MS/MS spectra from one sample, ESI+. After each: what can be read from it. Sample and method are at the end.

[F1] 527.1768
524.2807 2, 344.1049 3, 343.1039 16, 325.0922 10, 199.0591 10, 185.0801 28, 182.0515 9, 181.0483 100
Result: Tentatively COc1cc(C(=O)OCC2OC(Oc3cc(OC)c(OC)c(OC)c3)C(O)C(O)C2O)cc(OC)c1O or a related isomer (C24H30O13, [M+H]+). Likely class: Tannins. Confidence 0.53. tR 2.9 min.
Chance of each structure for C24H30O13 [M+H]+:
12% COc1cc(C(=O)OCC2OC(Oc3cc(OC)c(OC)c(OC)c3)C(O)C(O)C2O)cc(OC)c1O
4% COc1cc(OC)c(OC2OC(COC(=O)c3cc(OC)c(O)c(OC)c3)C(O)C(O)C2O)c(OC)c1 (in silico)
84% not listed
Assigned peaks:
343.1039 C15H19O9+
325.0922 C15H17O8+
199.0591 C9H11O5+
185.0801 C9H13O4+
181.0483 C9H9O4+

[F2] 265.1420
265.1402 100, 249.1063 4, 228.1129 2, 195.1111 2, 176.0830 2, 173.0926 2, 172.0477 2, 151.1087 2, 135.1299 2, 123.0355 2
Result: Ion formula C15H21O4+; adduct and structure open. A better scan would help confirm this. tR 2.9 min.

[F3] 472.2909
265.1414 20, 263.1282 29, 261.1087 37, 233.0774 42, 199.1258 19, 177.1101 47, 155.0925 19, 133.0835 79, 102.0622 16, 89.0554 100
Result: Best ion formula, uncertain: C24H42NO8+. Much of the strong signal is not assigned to this ion. tR 2.9 min.

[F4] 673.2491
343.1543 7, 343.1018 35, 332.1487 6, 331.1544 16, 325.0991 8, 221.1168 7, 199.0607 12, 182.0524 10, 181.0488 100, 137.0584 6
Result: Ion C34H41O14+, likely [M+H]+ of C34H40O14; structure open. Likely class: Tannins. Confidence 0.83. tR 3.0 min.
Assigned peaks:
343.1543 C20H23O5+
343.1018 C15H19O9+
331.1544 C19H23O5+
221.1168 C13H17O3+
199.0607 C9H11O5+
181.0488 C9H9O4+
137.0584 C8H9O2+

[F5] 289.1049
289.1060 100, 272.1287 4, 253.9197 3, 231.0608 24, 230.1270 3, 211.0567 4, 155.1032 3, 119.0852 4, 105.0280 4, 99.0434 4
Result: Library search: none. No formula scored well. Neutral losses: C6H6 to 211.0567. tR 3.1 min.

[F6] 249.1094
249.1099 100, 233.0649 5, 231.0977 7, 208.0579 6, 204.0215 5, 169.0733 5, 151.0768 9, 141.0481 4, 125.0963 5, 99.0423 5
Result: Ion formula C12H18NaO4+; adduct and structure open. Another ion of the same compound would help confirm this. tR 3.1 min.

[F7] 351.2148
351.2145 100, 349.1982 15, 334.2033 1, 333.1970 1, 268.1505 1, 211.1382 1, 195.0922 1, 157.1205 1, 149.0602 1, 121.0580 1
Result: Best ion formula, uncertain: C18H32NaO5+. A better scan would help confirm this. tR 3.2 min.

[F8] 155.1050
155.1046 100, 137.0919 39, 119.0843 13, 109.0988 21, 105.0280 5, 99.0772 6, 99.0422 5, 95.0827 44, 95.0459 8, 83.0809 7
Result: Best ion formula, uncertain: C9H15O2+. A better scan would help confirm this. tR 3.2 min.

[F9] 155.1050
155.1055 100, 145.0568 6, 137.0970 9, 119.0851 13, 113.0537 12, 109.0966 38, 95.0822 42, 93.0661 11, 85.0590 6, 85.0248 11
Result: Best ion formula, uncertain: C9H15O2+. A better scan would help confirm this. tR 3.2 min.

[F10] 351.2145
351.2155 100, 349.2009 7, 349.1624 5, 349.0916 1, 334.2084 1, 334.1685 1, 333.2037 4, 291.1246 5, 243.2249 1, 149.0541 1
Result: Best ion formula, uncertain: C18H32NaO5+. A better scan would help confirm this. tR 3.2 min.

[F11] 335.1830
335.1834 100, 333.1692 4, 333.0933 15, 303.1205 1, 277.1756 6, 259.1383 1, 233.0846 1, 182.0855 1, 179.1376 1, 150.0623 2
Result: Best ion formula, uncertain: C17H28NaO5+. Another ion of the same compound would help confirm this. tR 3.3 min.

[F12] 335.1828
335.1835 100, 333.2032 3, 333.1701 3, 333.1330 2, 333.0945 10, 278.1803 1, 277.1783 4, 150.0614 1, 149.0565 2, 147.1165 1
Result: Best ion formula, uncertain: C17H28NaO5+. Another ion of the same compound would help confirm this. tR 3.3 min.

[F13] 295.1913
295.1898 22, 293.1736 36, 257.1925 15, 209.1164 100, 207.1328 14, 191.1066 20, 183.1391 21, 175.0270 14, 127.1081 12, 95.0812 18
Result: Best ion formula, uncertain: C17H27O4+. tR 3.3 min.

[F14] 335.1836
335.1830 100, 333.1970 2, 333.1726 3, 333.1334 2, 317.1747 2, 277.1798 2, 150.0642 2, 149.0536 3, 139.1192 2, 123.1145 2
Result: Best ion formula, uncertain: C17H28NaO5+. Another ion of the same compound would help confirm this. tR 3.3 min.

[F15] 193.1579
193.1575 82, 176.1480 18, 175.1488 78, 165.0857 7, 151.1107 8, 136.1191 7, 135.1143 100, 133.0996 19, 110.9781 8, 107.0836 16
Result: Ion formula C13H21O+; adduct and structure open. tR 3.3 min.

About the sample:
Source: Homo sapiens
Acquired on: maXis
Material: skin
Clinical group: healthy
Title: DrugMetabolism
Keywords: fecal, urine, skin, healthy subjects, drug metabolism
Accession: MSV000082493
